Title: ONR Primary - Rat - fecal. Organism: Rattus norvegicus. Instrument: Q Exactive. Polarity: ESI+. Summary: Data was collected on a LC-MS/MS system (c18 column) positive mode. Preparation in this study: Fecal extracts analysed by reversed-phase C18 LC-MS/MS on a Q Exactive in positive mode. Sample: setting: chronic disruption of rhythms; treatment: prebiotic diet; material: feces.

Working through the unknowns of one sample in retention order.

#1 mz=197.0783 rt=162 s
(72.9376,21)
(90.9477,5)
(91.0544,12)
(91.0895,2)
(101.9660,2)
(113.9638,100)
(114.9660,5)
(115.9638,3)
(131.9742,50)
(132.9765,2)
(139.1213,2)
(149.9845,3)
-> Reads as inorganic or metal-containing ion. Estimated probability 0.80.

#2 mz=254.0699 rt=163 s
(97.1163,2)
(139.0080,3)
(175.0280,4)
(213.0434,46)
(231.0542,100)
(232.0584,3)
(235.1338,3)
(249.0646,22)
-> Reads as metal adduct ion. Estimated probability 0.73.

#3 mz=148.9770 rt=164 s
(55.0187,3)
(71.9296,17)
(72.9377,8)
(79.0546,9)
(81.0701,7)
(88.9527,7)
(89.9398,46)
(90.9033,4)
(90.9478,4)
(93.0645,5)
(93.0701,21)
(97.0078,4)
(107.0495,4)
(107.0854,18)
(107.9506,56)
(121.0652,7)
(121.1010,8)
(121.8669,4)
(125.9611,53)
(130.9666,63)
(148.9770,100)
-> Reads as iron adduct ion (FeC2H7NO3+). Estimated probability 0.97.

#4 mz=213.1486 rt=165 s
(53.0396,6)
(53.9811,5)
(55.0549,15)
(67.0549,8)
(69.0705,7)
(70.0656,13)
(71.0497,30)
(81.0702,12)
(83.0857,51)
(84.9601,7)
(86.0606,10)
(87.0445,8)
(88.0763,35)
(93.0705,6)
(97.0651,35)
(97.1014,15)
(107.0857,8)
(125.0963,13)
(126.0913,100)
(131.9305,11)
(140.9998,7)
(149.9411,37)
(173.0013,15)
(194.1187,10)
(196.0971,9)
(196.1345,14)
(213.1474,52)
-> Small ions: 125.0963 C8H13O+, 107.0857 C8H11+, 97.1014 C7H13+, 97.0651 C6H9O+, 93.0705 C7H9+, 87.0445 C4H7O2+, 83.0857 C6H11+, 81.0702 C6H9+, 71.0497 C4H7O+, 69.0705 C5H9+, 67.0549 C5H7+, 55.0549 C4H7+. No confident formula. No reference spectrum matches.

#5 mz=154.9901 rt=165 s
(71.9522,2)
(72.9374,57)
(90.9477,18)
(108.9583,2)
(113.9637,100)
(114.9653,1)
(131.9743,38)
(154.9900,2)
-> Reads as inorganic or metal-containing ion. Estimated probability 0.80.

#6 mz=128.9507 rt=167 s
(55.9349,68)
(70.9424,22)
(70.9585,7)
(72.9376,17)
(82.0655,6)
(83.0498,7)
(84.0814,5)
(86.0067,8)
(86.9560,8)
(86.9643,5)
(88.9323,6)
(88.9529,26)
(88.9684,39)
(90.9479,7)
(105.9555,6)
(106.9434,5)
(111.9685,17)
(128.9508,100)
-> Reads as inorganic or metal-containing ion. Estimated probability 0.80.

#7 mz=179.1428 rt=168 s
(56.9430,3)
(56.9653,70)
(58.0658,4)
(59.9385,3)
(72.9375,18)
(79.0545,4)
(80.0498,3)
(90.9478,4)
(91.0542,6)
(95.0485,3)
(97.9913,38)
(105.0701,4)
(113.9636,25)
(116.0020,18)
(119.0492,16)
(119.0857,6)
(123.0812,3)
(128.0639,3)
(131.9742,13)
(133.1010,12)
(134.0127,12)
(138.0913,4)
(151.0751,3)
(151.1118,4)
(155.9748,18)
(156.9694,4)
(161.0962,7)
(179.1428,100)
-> Ion formula probably C12H19O+. A better scan would help confirm this. Some main peaks are unassigned, so the spectrum may be mixed.

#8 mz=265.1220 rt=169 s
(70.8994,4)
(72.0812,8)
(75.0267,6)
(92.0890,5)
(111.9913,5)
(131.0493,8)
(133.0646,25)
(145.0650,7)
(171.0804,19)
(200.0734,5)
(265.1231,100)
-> The ion is C18H17O2+. A better scan would help confirm this. Estimated probability 0.98.
Peak formulas, by exact mass: 131.0493 = C9H7O+; 133.0646 = C9H9O+; 145.0650 = C10H9O+; 171.0804 = C12H11O+ loss of C6H6O; 265.1231 = precursor

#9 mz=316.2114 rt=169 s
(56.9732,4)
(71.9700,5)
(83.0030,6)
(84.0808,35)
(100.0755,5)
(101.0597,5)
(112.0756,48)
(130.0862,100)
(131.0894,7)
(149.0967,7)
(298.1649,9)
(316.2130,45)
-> C16H30NO5+; most likely C16H29NO5 as [M+H]+. No structure assigned. Estimated probability 0.72.
Peak formulas, by exact mass: 84.0808 = C5H10N+; 100.0755 = C5H10NO+; 101.0597 = C5H9O2+; 112.0756 = C6H10NO+; 130.0862 = C6H12NO2+; 149.0967 = C10H13O+; 316.2130 = precursor

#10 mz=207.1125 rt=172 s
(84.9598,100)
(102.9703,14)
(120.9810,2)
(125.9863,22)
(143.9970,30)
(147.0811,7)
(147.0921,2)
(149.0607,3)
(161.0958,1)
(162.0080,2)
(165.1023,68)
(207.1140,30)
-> Reads as calcium adduct ion (CaC5H19N4O2+). Estimated probability 0.59.

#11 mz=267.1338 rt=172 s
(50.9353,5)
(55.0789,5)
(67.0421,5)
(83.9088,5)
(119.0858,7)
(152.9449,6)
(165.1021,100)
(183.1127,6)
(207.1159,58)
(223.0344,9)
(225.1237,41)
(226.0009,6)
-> C13H19N2O4+; most likely C13H18N2O4 as [M+H]+. No structure assigned. Estimated probability 0.86.
Peak formulas, by exact mass: 119.0858 = C9H11+; 165.1021 = C9H13N2O+; 183.1127 = C9H15N2O2+ loss of C4H4O2; 225.1237 = C11H17N2O3+ loss of C2H2O

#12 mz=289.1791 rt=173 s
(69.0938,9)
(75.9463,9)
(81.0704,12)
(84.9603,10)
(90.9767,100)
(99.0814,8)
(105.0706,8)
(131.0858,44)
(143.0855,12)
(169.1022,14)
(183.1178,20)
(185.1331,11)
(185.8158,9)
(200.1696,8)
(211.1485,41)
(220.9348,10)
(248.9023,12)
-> The ion is C18H25O3+. A better scan would help confirm this. Estimated probability 0.94.
Peak formulas, by exact mass: 81.0704 = C6H9+; 99.0814 = C6H11O+; 105.0706 = C8H9+; 131.0858 = C10H11+; 143.0855 = C11H11+; 169.1022 = C13H13+; 183.1178 = C14H15+; 185.1331 = C14H17+; 211.1485 = C16H19+ loss of C2H6O3

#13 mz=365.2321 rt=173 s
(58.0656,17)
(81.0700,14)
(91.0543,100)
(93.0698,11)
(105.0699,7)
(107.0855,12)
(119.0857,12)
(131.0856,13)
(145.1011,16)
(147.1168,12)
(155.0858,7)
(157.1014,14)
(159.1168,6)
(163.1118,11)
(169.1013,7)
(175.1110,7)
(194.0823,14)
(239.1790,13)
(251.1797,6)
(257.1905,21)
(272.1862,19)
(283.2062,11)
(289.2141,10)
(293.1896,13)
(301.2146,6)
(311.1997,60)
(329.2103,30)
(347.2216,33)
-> C21H33O5+; most likely C21H32O5 as [M+H]+. No structure assigned. Estimated probability 0.71.
Peak formulas, by exact mass: 81.0700 = C6H9+; 91.0543 = C7H7+; 93.0698 = C7H9+; 105.0699 = C8H9+; 107.0855 = C8H11+; 119.0857 = C9H11+; 131.0856 = C10H11+; 145.1011 = C11H13+; 147.1168 = C11H15+; 155.0858 = C12H11+; 157.1014 = C12H13+; 159.1168 = C12H15+; 163.1118 = C11H15O+; 169.1013 = C13H13+; 175.1110 = C12H15O+; 239.1790 = C18H23+; 251.1797 = C19H23+; 257.1905 = C18H25O+; 283.2062 = C20H27O+ loss of CH6O4; 293.1896 = C21H25O+ loss of H8O4; 311.1997 = C21H27O2+ loss of 3 H2O; 329.2103 = C21H29O3+ loss of 2 H2O; 347.2216 = C21H31O4+ loss of H2O
Structure candidates for C21H32O5 [M+H]+, most likely first: 3a,11b,21-Trihydroxy-20-oxo-5b-pregnan-18-al, CC12CCC(O)CC1CCC1C2C(O)CC2(C=O)C(C(=O)CO)CCC12 (0.09); Tetrahydrocortisone, CC12CCC(O)CC1CCC1C2C(=O)CC2(C)C1CCC2(O)C(=O)CO (0.08); Tetrahydroaldosterone, CC12CCC(O)CC1CCC1C2C2CC3(C(O)O2)C(C(=O)CO)CCC13 (0.03); none of these (0.80)

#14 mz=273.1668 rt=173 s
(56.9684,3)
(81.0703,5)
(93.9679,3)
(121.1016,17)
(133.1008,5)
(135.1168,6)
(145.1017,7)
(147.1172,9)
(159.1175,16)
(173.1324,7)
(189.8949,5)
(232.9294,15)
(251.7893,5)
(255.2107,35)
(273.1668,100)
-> The ion is C12H26NaO5+. Another ion of the same compound would help confirm this.

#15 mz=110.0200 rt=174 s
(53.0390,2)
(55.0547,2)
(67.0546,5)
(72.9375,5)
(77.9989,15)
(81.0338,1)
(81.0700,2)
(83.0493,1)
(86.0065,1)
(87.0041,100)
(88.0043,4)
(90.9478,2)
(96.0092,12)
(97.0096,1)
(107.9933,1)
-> Reads as magnesium adduct ion (MgC2H4N3O+). A better scan would help confirm this. Estimated probability 0.90.

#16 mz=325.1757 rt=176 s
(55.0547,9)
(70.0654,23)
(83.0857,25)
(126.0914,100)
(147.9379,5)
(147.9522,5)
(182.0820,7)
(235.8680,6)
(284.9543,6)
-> Ion formula probably C16H25N2O5+. Another ion of the same compound would help confirm this. Estimated probability 0.89.
Peak formulas, by exact mass: 55.0547 = C4H7+; 70.0654 = C4H8N+; 83.0857 = C6H11+; 126.0914 = C7H12NO+; 182.0820 = C9H12NO3+

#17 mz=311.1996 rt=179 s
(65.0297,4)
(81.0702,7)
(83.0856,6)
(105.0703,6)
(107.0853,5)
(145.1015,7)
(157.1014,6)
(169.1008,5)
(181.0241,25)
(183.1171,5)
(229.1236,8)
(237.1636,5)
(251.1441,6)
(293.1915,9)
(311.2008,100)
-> Ion formula probably C21H27O2+. Estimated probability 0.65.
Peak formulas, by exact mass: 81.0702 = C6H9+; 83.0856 = C6H11+; 105.0703 = C8H9+; 107.0853 = C8H11+; 145.1015 = C11H13+; 157.1014 = C12H13+; 169.1008 = C13H13+; 183.1171 = C14H15+; 237.1636 = C18H21+ loss of C3H6O2; 251.1441 = C18H19O+ loss of C3H8O; 311.2008 = precursor

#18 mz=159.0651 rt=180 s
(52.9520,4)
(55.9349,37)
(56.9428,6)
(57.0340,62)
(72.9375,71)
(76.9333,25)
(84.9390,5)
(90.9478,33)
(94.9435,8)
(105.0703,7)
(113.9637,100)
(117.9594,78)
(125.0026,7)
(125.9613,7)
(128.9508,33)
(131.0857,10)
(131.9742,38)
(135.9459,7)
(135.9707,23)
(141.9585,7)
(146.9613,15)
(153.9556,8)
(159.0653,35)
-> Ion formula probably C7H11O4+. A better scan would help confirm this. Some main peaks are unassigned, so the spectrum may be mixed.

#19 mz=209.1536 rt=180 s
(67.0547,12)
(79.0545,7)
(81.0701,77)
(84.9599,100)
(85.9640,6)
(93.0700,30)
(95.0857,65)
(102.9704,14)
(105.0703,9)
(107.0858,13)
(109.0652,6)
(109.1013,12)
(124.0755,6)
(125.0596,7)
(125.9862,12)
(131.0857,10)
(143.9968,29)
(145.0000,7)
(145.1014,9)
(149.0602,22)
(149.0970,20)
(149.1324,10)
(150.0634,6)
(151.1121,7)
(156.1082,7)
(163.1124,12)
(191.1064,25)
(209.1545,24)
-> The ion is C13H21O2+. Estimated probability 0.99.
Peak formulas, by exact mass: 67.0547 = C5H7+; 79.0545 = C6H7+; 81.0701 = C6H9+; 93.0700 = C7H9+; 95.0857 = C7H11+; 105.0703 = C8H9+; 107.0858 = C8H11+; 109.0652 = C7H9O+; 109.1013 = C8H13+; 125.0596 = C7H9O2+ loss of C6H12; 131.0857 = C10H11+ loss of C3H10O2; 145.1014 = C11H13+ loss of C2H8O2; 149.0970 = C10H13O+ loss of C3H8O; 149.1324 = C11H17+ loss of C2H4O2; 151.1121 = C10H15O+ loss of C3H6O; 163.1124 = C11H15O+ loss of C2H6O; 209.1545 = precursor
